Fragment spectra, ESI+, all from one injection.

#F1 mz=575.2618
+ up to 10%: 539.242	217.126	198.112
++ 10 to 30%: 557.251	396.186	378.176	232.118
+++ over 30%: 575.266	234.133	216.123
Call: Losses from the precursor: H2O to 557.251. Ranked ion formulas (unconfirmed): C29H39N2O10+ (95% of fragment height). Observed at 1.1 min.

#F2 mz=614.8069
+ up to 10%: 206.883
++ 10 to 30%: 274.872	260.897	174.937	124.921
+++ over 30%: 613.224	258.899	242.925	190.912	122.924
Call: Reads as inorganic or metal-containing ion. Confidence 0.80. Observed at 1.3 min.

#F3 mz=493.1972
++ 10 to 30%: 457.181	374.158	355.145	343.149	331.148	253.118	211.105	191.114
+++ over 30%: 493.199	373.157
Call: Ion C18H34N2NaO12+, likely [M+Na]+ of C18H34N2O12; structure open. This ion alone may not settle the call. Confidence 0.79. Observed at 1.4 min.
Fragment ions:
  493.199 = precursor
  355.145 = C14H24N2NaO7+
  331.148 = C12H24N2NaO7+
  211.105 = C8H16N2NaO3+
  191.114 = C9H16N2NaO+

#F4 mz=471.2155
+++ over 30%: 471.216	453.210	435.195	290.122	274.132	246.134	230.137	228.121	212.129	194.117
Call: Tentatively O=C(O)C(CCCCNCC(=O)C(O)C(O)C(O)CO)NCC(=O)C(O)C(O)C(O)CO or a related isomer (C18H34N2O12, [M+H]+). Confidence 0.51. Observed at 1.4 min.
Ranked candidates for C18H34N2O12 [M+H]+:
  O=C(O)C(CCCCNCC(=O)C(O)C(O)C(O)CO)NCC(=O)C(O)C(O)C(O)CO: 33%
  NC(CCCCNCC(=O)C(O)C(OC1OC(CO)C(O)C(O)C1O)C(O)CO)C(=O)O: 10%
  NC(CCCCNCC1(O)OCC(O)C(OC2OC(CO)C(O)C(O)C2O)C1O)C(=O)O: 3%
  none of these: 54%
Fragment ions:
  471.216 = precursor
  453.210 = C18H33N2O11+
  435.195 = C18H31N2O10+
  290.122 = C12H20NO7+
  246.134 = C11H20NO5+
  230.137 = C11H20NO4+
  228.121 = C11H18NO4+
  212.129 = C11H18NO3+
  194.117 = C11H16NO2+

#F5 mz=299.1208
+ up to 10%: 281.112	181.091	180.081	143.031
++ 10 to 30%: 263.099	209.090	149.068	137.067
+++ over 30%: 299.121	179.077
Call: Best ion formula, uncertain: C11H20N2NaO6+. A better scan would help confirm this. Confidence 0.74. Observed at 1.4 min.
Fragment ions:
  299.121 = precursor
  281.112 = C11H18N2NaO5+
  179.077 = C7H12N2NaO2+
  149.068 = C6H10N2NaO+
  137.067 = C5H10N2NaO+

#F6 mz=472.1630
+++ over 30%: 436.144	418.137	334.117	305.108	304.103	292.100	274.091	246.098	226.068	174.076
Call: Best ion formula, uncertain: C17H30NO14+. A better scan would help confirm this. Confidence 0.77. Observed at 2.0 min.
Ranked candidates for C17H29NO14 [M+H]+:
  Glycan 6-Sialylgalactose, CC(=O)NC1C(O)CC(OCC(O)C(O)C(O)C(O)C=O)(C(=O)O)OC1C(O)C(O)CO: 13%
  CC(=O)NC1C(O)CC(OC2C(O)C(O)OC(CO)C2O)(C(=O)O)OC1C(O)C(O)CO: 11%
  CC(=O)NC1C(O)CC(OC2OC(CO)C(O)C(O)C2O)(C(=O)O)OC1C(O)C(O)CO: 3%
  CC(=O)NC1C(O)CC(OC(C(O)C=O)C(O)C(O)CO)(C(=O)O)OC1C(O)C(O)CO: 3%
  none of these: 70%
Fragment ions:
  436.144 = C17H26NO12+
  418.137 = C17H24NO11+
  334.117 = C13H20NO9+
  305.108 = C9H21O11+
  304.103 = C12H18NO8+
  292.100 = C11H18NO8+
  274.091 = C11H16NO7+
  246.098 = C10H16NO6+
  174.076 = C7H12NO4+

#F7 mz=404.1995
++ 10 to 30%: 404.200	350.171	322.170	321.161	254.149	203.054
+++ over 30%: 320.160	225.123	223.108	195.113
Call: No annotation. Observed at 2.0 min.

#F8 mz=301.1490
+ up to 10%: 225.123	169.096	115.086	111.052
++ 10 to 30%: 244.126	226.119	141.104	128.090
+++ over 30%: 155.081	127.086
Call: Best ion formula, uncertain: C12H21N4O5+. A better scan would help confirm this. Confidence 0.70. Observed at 2.2 min.
Fragment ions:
  244.126 = C10H18N3O4+
  226.119 = C10H16N3O3+
  225.123 = C11H17N2O3+
  169.096 = C8H13N2O2+
  155.081 = C7H11N2O2+
  141.104 = C7H13N2O+
  127.086 = C6H11N2O+
  115.086 = C5H11N2O+

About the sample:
Study organism: Colostethus panamansis
Acquired on: maXis
Extract: ethyl acetate
Medium: R2A broth
Setting: ventral skin
Title: 3D molecular cartography of the Panamanian rocket frog Colostethus panamansis (Dendrobatidae)
Keywords: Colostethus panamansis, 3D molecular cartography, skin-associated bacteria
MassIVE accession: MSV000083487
